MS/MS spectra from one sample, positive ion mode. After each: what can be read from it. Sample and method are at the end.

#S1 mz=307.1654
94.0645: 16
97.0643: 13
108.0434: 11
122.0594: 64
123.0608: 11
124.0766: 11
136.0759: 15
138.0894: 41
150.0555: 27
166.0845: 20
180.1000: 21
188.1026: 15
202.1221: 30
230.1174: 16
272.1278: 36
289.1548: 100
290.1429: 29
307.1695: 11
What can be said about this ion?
Peaks explained: 289.1548 C16H21N2O3+, 122.0594 C7H8NO+. C16H23N2O4+; most likely C16H22N2O4 as [M+H]+. No structure assigned. RT 165 s.

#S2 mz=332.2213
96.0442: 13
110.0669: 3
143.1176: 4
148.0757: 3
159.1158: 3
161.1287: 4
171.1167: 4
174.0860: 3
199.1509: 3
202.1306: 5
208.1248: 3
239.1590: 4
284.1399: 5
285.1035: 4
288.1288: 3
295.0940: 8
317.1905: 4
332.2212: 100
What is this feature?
Assigned ions: 171.1167 C13H15+, 96.0442 C5H6NO+. Best ion formula, uncertain: C20H30NO3+. RT 162 s.

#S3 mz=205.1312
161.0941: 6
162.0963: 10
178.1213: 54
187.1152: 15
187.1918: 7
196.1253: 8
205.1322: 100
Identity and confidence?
The ion is C10H18N2NaO+. A better scan would help confirm this. RT 169 s.

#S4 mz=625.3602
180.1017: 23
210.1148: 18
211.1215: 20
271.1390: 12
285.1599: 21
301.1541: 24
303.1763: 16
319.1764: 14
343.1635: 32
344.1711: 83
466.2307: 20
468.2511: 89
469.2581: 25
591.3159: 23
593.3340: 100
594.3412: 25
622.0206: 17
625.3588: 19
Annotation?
C34H49N4O7+; most likely C34H48N4O7 as [M+H]+. No structure assigned. A better scan would help confirm this. RT 172 s.

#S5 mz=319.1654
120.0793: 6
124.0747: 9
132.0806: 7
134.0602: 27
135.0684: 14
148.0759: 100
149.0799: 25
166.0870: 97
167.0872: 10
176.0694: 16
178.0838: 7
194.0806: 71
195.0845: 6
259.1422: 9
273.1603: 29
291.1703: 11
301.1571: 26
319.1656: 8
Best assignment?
Peaks explained: 291.1703 C16H23N2O3+, 273.1603 C16H21N2O2+, 194.0806 C10H12NO3+, 166.0870 C9H12NO2+, 148.0759 C9H10NO+, 134.0602 C8H8NO+. C17H23N2O4+; most likely C17H22N2O4 as [M+H]+. No structure assigned. RT 165 s.

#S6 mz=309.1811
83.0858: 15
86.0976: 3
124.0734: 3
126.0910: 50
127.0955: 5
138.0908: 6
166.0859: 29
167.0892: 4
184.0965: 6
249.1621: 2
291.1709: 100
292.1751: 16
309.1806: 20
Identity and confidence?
C16H25N2O4+; most likely C16H24N2O4 as [M+H]+. No structure assigned. A better scan would help confirm this. RT 160 s.

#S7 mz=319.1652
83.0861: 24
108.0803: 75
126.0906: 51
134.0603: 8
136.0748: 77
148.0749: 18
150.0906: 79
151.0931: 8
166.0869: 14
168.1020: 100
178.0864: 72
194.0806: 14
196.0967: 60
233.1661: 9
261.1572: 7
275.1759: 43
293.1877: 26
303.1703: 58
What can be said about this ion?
Fragment formulas: 168.1020 C9H14NO2+, 150.0906 C9H12NO+. Best ion formula, uncertain: C17H23N2O4+. RT 168 s.

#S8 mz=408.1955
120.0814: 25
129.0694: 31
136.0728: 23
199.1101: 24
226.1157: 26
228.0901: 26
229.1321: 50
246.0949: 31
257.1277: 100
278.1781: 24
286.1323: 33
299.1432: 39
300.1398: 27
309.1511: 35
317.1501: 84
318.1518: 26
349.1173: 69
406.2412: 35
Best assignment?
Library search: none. No confident formula. Small ions: 129.0694 C10H9+. RT 160 s.

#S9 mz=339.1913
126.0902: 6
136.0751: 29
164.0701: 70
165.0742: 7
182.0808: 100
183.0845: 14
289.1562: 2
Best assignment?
Best ion formula, uncertain: C17H27N2O5+. A better scan would help confirm this. RT 164 s.

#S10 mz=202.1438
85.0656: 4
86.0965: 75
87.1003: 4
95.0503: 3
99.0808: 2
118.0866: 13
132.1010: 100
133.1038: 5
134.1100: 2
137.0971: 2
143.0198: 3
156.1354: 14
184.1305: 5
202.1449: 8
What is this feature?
C10H20NO3+; most likely C10H19NO3 as [M+H]+. No structure assigned. Likely class: Carboxylic acids and derivatives. A better scan would help confirm this. RT 167 s.

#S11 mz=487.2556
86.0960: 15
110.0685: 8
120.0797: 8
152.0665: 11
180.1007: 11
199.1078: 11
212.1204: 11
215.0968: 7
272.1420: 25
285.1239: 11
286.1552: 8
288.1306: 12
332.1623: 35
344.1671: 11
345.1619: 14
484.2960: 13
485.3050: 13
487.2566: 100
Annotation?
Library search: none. No confident formula. Small ions: 86.0960 C5H12N+. Possible markers: 86.0960 (leucine or isoleucine immonium). RT 161 s.

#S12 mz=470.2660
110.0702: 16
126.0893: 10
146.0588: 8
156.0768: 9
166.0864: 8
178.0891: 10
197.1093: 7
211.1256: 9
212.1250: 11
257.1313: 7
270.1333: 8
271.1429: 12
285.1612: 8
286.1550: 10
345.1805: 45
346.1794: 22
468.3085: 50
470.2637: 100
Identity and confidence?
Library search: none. No confident formula. Small ions: 166.0864 C9H12NO2+, 156.0768 C6H10N3O2+. RT 167 s.

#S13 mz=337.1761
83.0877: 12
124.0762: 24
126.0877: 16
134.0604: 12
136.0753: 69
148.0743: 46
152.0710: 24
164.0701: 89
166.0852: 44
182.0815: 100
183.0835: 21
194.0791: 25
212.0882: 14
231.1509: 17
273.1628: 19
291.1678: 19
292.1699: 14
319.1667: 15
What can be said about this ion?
Main product ions: 182.0815 C9H12NO3+, 164.0701 C9H10NO2+. C17H25N2O5+; most likely C17H24N2O5 as [M+H]+. No structure assigned. RT 159 s.

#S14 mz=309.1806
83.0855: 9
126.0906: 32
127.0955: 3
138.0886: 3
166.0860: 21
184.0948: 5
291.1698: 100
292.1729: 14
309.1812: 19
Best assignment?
C16H25N2O4+; most likely C16H24N2O4 as [M+H]+. No structure assigned. A better scan would help confirm this. RT 161 s.

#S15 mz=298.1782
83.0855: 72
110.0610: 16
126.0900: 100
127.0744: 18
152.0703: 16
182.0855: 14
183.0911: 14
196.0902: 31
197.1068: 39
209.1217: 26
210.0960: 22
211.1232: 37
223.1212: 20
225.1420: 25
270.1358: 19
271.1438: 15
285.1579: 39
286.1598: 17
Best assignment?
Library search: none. No confident formula. Small ions: 152.0703 C8H10NO2+, 83.0855 C6H11+. RT 172 s.

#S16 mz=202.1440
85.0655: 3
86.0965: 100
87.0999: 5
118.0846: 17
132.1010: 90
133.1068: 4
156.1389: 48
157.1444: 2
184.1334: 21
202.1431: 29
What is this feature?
C10H20NO3+; most likely C10H19NO3 as [M+H]+. No structure assigned. Likely class: Carboxylic acids and derivatives. A better scan would help confirm this. RT 165 s.

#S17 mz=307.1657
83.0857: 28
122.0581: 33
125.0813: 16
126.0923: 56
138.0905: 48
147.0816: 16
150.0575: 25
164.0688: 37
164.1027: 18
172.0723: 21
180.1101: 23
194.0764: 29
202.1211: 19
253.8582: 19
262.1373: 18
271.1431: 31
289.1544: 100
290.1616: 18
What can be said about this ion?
C16H23N2O4+; most likely C16H22N2O4 as [M+H]+. No structure assigned. A better scan would help confirm this. RT 167 s.

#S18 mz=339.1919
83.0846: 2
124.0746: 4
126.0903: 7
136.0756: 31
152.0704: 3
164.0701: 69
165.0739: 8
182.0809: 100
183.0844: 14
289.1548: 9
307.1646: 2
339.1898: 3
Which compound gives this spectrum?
Best ion formula, uncertain: C17H27N2O5+. A better scan would help confirm this. RT 163 s.

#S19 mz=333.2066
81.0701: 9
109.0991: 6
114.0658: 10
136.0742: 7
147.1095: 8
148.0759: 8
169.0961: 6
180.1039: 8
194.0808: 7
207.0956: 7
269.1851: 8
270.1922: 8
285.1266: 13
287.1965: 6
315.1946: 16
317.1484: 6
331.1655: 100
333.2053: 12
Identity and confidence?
The ion is C20H29O4+. A better scan would help confirm this. Much of the strong signal is not assigned to this ion. RT 160 s.

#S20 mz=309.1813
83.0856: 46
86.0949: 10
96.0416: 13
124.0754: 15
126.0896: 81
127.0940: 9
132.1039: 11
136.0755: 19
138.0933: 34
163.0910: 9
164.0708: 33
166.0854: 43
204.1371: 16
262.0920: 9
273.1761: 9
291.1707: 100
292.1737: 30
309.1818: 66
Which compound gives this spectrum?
Fragments: 291.1707 C16H23N2O3+, 83.0856 C6H11+. Best ion formula, uncertain: C16H25N2O4+. RT 158 s.

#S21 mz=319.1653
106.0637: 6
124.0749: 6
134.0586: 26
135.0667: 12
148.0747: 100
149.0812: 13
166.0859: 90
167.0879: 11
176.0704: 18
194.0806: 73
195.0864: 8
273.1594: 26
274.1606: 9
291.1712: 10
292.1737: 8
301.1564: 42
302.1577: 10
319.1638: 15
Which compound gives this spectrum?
C17H23N2O4+; most likely C17H22N2O4 as [M+H]+. No structure assigned. A better scan would help confirm this. RT 166 s.
Structure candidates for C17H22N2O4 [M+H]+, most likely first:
  CCc1c(Cc2[nH]c(C(=O)O)c(C)c2CC)[nH]c(C(=O)O)c1C 0.14
  something else 0.86

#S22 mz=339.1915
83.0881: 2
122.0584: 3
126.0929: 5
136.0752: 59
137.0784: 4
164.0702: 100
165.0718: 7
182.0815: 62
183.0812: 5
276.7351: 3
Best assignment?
Best ion formula, uncertain: C17H27N2O5+. A better scan would help confirm this. RT 165 s.

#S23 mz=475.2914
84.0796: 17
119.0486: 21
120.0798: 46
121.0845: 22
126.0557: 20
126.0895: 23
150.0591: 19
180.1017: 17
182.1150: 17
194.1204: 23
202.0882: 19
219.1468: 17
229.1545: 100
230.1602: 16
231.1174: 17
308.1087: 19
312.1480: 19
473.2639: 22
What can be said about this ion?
Assigned ions: 231.1174 C18H15+, 229.1545 C11H21N2O3+, 180.1017 C10H14NO2+, 126.0557 C6H8NO2+, 120.0798 C8H10N+, 119.0486 C8H7O+. Best ion formula, uncertain: C25H39N4O5+. RT 164 s.

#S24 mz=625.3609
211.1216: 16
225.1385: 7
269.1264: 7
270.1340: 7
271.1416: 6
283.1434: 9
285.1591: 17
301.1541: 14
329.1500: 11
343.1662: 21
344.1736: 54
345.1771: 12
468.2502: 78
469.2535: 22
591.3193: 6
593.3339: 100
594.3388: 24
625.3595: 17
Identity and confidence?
Best ion formula, uncertain: C34H49N4O7+. A better scan would help confirm this. RT 170 s.

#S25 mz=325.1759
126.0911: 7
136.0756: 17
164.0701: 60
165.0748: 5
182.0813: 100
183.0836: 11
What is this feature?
C16H25N2O5+; most likely C16H24N2O5 as [M+H]+. No structure assigned. A better scan would help confirm this. RT 158 s.
